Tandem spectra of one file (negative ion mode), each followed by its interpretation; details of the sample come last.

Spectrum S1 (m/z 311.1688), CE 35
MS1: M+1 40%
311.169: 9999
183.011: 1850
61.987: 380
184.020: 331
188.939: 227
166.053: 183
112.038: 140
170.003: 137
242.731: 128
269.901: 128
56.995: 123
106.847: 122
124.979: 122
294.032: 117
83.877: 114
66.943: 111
Ion formula probably C17H27O3S-. Retention 324 s.

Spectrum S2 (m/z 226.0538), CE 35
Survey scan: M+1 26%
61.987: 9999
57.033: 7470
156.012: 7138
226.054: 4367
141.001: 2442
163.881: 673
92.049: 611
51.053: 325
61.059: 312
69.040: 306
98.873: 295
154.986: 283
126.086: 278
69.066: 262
Ion formula probably C10H12NO3S-. Retention 322 s.

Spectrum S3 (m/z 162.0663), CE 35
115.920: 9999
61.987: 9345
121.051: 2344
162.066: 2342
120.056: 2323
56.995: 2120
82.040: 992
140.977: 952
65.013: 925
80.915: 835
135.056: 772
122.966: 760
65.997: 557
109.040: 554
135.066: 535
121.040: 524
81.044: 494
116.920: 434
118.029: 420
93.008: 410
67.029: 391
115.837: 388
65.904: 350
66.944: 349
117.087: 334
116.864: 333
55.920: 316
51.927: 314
Mass differences fit C2H2O to 120.056. Low-mass fragments fit 121.051 C4H9O4-. No formula scored well. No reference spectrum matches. Retention 317 s.

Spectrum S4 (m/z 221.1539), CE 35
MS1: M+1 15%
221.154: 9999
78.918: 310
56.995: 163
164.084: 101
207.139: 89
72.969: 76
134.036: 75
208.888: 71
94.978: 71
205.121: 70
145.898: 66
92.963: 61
The ion is C14H21O2-. May be an in-source fragment. Retention 299 s.

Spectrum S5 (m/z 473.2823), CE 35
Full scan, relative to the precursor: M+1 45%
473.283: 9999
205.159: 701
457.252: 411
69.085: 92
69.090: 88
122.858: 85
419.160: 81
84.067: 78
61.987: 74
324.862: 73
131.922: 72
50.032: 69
Ion formula probably C28H42O4P-. A better scan would help confirm this. Retention 330 s.
Assigned peaks: 205.159 = C14H21O-; 457.252 = C27H38O4P- loss of CH4; 473.283 = C28H42O4P- precursor

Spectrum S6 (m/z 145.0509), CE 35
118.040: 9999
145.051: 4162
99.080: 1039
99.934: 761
Ion formula probably C6H9O4-. A better scan would help confirm this. Much of the strong signal is not assigned to this ion. Retention 320 s.

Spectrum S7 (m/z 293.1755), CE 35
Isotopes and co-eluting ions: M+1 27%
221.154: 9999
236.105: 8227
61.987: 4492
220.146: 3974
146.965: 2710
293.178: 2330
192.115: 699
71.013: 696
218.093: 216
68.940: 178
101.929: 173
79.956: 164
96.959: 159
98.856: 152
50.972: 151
The ion is C17H25O4-. A better scan would help confirm this. Retention 333 s.

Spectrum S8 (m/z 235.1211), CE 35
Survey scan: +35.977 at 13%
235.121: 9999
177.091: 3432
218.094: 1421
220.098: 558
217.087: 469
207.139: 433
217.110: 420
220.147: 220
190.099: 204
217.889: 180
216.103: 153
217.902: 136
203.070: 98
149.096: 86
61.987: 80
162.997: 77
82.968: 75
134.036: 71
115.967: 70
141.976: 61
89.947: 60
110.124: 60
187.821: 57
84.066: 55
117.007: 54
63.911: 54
Mass differences fit NH3 to 218.094, H2O to 217.110. No formula scored well. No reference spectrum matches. Retention 322 s.

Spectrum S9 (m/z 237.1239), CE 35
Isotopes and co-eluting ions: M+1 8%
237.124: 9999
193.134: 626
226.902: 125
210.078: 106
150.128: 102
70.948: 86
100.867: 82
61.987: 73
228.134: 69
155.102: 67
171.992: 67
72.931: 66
The ion is C12H17N2O3-. A better scan would help confirm this. Retention 325 s.

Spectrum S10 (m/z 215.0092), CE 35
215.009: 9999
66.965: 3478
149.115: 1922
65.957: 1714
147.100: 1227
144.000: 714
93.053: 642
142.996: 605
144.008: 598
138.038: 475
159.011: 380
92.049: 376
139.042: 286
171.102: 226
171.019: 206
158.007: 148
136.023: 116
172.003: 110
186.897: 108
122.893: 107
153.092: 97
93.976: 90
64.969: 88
Ion formula probably C10H3N2O4-. The call may need more than this one scan. The spectrum may be mixed. Retention 313 s.

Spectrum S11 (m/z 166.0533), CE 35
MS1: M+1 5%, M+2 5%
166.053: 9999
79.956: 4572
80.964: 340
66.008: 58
Reads as inorganic or metal-containing ion. A better scan would help confirm this. Retention 306 s.

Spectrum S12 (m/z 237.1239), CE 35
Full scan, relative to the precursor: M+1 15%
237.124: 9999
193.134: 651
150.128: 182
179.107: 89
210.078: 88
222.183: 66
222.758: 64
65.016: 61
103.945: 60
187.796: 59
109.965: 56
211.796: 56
Ion formula probably C12H17N2O3-. A better scan would help confirm this. Retention 301 s.

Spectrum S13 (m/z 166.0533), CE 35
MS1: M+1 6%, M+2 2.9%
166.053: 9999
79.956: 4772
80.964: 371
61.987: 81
Reads as inorganic or metal-containing ion. Retention 330 s.

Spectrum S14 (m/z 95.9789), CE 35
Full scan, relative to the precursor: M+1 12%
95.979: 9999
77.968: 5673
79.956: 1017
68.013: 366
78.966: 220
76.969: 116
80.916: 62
Reads as inorganic or metal-containing ion. Retention 301 s.

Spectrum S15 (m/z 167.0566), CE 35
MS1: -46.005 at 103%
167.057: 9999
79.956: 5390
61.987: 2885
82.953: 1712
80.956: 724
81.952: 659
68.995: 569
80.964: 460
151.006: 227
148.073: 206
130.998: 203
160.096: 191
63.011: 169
Reads as inorganic or metal-containing ion. Retention 335 s.

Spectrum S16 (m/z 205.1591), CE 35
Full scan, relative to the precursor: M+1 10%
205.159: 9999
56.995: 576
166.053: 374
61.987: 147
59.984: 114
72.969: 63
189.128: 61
Ion formula probably C14H21O-. A better scan would help confirm this. Retention 305 s.

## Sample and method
Mass spectrometer: Q Exactive
Study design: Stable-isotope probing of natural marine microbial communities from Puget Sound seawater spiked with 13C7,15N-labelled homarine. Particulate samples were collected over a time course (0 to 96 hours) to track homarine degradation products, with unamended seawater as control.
Run type: blank
Method: HILIC negative mode DDA
Study: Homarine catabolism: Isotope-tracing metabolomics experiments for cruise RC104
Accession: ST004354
